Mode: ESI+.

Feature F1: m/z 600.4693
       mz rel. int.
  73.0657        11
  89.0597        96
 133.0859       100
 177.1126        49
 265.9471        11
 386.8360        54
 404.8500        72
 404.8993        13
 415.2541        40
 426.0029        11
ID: [M+NH4]+ of C30H62O10; probably Polidocanol, CCCCCCCCCCCCOCCOCCOCCOCCOCCOCCOCCOCCOCCO or a near isomer. (p = 0.86).
Possible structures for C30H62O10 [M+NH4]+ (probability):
- Polidocanol, CCCCCCCCCCCCOCCOCCOCCOCCOCCOCCOCCOCCOCCO, p=0.86
- none of these, p=0.14

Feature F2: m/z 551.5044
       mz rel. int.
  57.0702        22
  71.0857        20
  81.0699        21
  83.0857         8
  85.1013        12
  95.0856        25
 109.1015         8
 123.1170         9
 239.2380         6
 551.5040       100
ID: Ion formula probably C35H67O4+.

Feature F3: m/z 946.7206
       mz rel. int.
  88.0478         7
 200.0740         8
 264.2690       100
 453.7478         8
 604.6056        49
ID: C52H100NO13+; most likely C52H99NO13 as [M+H]+. No structure assigned. (p = 0.81).

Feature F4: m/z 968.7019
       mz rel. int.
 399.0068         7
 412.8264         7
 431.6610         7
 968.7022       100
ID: Ion formula probably C52H99NNaO13+. This ion alone may not settle the call.

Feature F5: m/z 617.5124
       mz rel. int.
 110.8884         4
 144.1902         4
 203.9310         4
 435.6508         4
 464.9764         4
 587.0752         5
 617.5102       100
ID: Composition C37H70NaO5+; not identified further. This ion alone may not settle the call.

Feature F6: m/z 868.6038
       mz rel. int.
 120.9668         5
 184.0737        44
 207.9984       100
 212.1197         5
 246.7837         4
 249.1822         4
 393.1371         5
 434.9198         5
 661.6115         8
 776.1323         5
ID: Likely the lipid PS 40:1 (C46H88NO10P, [M+Na]+). (p = 0.83).

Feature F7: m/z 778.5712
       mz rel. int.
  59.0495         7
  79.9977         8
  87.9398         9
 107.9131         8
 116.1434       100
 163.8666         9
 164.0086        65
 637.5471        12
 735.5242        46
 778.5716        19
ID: Likely the lipid PE O-38:3 (C43H82NO7P, [M+Na]+). This ion alone may not settle the call. (p = 0.81).

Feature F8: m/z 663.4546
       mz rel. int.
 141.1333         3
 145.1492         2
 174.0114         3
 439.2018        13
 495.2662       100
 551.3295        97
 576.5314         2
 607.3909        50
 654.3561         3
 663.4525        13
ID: Losses from the precursor: C4H8 to 607.3909. Likely Tris(2,4-di-tert-butylphenyl)phosphate, CC(C)(C)c1ccc(OP(=O)(Oc2ccc(C(C)(C)C)cc2C(C)(C)C)Oc2ccc(C(C)(C)C)cc2C(C)(C)C)c(C(C)(C)C)c1 (C42H63O4P, [M+H]+). (p = 0.80).
Possible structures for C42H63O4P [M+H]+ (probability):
- Tris(2,4-di-tert-butylphenyl)phosphate, CC(C)(C)c1ccc(OP(=O)(Oc2ccc(C(C)(C)C)cc2C(C)(C)C)Oc2ccc(C(C)(C)C)cc2C(C)(C)C)c(C(C)(C)C)c1, p=0.80
- tris(3,5-ditert-butylphenyl) phosphate, CC(C)(C)c1cc(OP(=O)(Oc2cc(C(C)(C)C)cc(C(C)(C)C)c2)Oc2cc(C(C)(C)C)cc(C(C)(C)C)c2)cc(C(C)(C)C)c1, p=0.04
- none of these, p=0.16

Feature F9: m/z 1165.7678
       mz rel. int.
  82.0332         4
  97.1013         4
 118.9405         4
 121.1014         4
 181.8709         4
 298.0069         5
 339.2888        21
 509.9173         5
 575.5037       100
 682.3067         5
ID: C61H115O16P2+; most likely C61H114O16P2 as [M+H]+. No structure assigned. Much of the strong signal is not assigned to this ion.

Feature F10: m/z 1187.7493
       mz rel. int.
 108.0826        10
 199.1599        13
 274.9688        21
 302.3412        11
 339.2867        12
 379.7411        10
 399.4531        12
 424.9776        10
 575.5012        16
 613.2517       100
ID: Ion formula probably C61H114NaO16P2+. This ion alone may not settle the call. Much of the strong signal is not assigned to this ion.

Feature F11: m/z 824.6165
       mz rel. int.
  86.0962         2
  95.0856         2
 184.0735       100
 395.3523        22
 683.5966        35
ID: Losses from the precursor: C2H8NO4P to 683.5966. Ion formula probably C47H87NO8P+. Class: Glycerophospholipids. (p = 0.84).

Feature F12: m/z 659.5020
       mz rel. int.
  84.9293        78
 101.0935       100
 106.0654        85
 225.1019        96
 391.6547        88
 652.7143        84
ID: Composition C39H72KO5+; not identified further. This ion alone may not settle the call. Much of the strong signal is not assigned to this ion.

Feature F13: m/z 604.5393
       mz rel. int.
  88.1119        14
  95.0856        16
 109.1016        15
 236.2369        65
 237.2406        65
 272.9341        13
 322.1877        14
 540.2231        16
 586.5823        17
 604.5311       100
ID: Fragments with one fitting formula: 109.1016 C8H13+, 95.0856 C7H11+, 88.1119 C5H14N+.

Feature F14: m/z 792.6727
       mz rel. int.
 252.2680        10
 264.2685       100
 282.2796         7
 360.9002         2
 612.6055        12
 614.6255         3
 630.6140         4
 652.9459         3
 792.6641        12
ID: Likely the lipid HexCer 42:2;O2 (C48H91NO8, [M+H-H2O]+). (p = 0.81).

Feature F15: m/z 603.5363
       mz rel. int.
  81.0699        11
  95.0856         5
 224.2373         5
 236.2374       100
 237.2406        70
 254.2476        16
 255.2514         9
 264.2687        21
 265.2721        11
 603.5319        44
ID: Ion formula probably C39H71O4+. A better scan would help confirm this. Much of the strong signal is not assigned to this ion.

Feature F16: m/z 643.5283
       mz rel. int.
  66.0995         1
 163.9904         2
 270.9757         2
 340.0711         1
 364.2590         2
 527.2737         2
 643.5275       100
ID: Composition C39H72NaO5+; not identified further. This ion alone may not settle the call.

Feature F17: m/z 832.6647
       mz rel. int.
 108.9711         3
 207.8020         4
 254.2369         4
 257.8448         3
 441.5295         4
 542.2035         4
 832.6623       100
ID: Composition C48H91NNaO8+; not identified further. This ion alone may not settle the call.

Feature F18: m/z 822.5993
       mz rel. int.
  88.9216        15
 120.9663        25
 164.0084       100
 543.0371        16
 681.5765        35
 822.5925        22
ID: C45H86NNaO8P+; most likely C45H86NO8P as [M+Na]+. No structure assigned. Class: Glycerophospholipids. (p = 0.71).

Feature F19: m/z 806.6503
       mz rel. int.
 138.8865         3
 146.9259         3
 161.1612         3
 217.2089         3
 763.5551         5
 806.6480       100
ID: Composition C46H89NNaO8+; not identified further. This ion alone may not settle the call.

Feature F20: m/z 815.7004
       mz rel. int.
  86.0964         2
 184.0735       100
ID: C47H96N2O6P+; most likely C47H95N2O6P as [M+H]+. No structure assigned. (p = 0.89).

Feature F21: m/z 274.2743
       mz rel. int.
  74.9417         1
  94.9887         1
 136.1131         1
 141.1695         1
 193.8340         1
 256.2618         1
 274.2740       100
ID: Ion formula probably C16H36NO2+.

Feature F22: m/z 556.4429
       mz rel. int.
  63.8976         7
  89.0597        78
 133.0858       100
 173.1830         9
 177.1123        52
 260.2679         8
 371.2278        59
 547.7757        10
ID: [M+NH4]+ of C28H58O9; probably Octaethylene glycol monododecyl ether, CCCCCCCCCCCCOCCOCCOCCOCCOCCOCCOCCOCCO or a near isomer. (p = 0.75).
Possible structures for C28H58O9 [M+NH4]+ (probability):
- Octaethylene glycol monododecyl ether, CCCCCCCCCCCCOCCOCCOCCOCCOCCOCCOCCOCCO, p=0.75
- none of these, p=0.25

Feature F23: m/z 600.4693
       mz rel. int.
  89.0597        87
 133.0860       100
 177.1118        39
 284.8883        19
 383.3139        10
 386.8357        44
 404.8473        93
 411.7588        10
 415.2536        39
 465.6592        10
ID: [M+NH4]+ of C30H62O10; probably Polidocanol, CCCCCCCCCCCCOCCOCCOCCOCCOCCOCCOCCOCCOCCO or a near isomer. (p = 0.88).
Possible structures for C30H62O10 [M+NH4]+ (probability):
- Polidocanol, CCCCCCCCCCCCOCCOCCOCCOCCOCCOCCOCCOCCOCCO, p=0.88
- none of these, p=0.12

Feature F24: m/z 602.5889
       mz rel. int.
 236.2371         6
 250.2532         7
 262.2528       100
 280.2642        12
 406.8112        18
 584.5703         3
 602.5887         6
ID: A weak lead: Cer 40:2;O2, C40H77NO3, [M+H-H2O]+. (p = 0.65).

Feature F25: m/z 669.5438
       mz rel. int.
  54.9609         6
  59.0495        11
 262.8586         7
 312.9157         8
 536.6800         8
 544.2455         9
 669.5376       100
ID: Reads as inorganic or metal-containing ion. (p = 0.65).

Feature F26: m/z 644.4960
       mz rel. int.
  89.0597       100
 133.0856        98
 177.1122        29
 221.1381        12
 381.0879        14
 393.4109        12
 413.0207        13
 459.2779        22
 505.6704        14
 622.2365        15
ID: C32H70NO11+; most likely C32H66O11 as [M+NH4]+. No structure assigned. (p = 0.86).
Possible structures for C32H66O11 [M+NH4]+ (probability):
- CCCCCCCCCCCCOCCOCCOCCOCCOCCOCCOCCOCCOCCOCCO, p=0.37
- CC(C)CC(C)CC(CC(C)C)OCCOCCOCCOCCOCCOCCOCCOCCOCCOCCO, p=0.06
- CCCCCCCCCCC(C)OCCOCCOCCOCCOCCOCCOCCOCCOCCOCCO (in silico), p=0.04
- none of these, p=0.53

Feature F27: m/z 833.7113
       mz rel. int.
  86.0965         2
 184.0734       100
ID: C47H98N2O7P+; most likely C47H97N2O7P as [M+H]+. No structure assigned. (p = 0.83).

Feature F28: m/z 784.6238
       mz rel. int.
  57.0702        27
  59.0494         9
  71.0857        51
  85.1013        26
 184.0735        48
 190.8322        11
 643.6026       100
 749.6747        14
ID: Losses from the precursor: C2H8NO4P to 643.6026. Ion formula probably C45H87NO7P+. (p = 0.58).

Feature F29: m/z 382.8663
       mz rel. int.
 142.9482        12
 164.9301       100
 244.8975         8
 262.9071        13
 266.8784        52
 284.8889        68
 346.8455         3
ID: Reads as inorganic or metal-containing ion. (p = 0.80).

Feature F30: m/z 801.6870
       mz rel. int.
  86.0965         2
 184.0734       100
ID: C46H94N2O6P+; most likely C46H93N2O6P as [M+H]+. No structure assigned. (p = 0.88).

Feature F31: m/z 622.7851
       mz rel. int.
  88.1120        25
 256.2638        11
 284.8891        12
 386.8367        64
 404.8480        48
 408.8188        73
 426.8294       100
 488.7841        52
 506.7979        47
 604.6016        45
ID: Reads as inorganic or metal-containing ion. (p = 0.80).

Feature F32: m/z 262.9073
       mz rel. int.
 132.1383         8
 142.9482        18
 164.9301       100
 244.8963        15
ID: Reads as inorganic or metal-containing ion. (p = 0.80).

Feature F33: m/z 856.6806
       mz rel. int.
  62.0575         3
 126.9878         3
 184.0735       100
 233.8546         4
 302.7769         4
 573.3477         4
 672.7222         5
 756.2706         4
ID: Ion formula probably C49H95NO8P+. (p = 0.90).

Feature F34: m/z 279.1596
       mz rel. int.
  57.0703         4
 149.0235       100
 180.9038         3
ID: [M+H]+ of C16H22O4; a weak lead is Dibutyl phthalate, CCCCOC(=O)c1ccccc1C(=O)OCCCC or something close to it. Class: Benzene and substituted derivatives. (p = 0.61).
Possible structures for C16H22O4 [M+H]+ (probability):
- Dibutyl phthalate, CCCCOC(=O)c1ccccc1C(=O)OCCCC, p=0.41
- Diisobutyl phthalate, CC(C)COC(=O)c1ccccc1C(=O)OCC(C)C, p=0.11
- Octyl hydrogen phthalate, CCCCCCCCOC(=O)c1ccccc1C(=O)O, p=0.07
- none of these, p=0.41

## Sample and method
Species: Homo sapiens
Acquired on: Thermo Q Exactive Orbitrap
Preparation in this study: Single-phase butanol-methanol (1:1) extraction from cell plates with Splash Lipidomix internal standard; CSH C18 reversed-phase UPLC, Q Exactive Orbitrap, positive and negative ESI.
Extract: butanol-methanol (1:1)
Material: LNCaP AI cells
Strain: LNCaP AI
Method: positive polarity, reversed-phase C18
Sample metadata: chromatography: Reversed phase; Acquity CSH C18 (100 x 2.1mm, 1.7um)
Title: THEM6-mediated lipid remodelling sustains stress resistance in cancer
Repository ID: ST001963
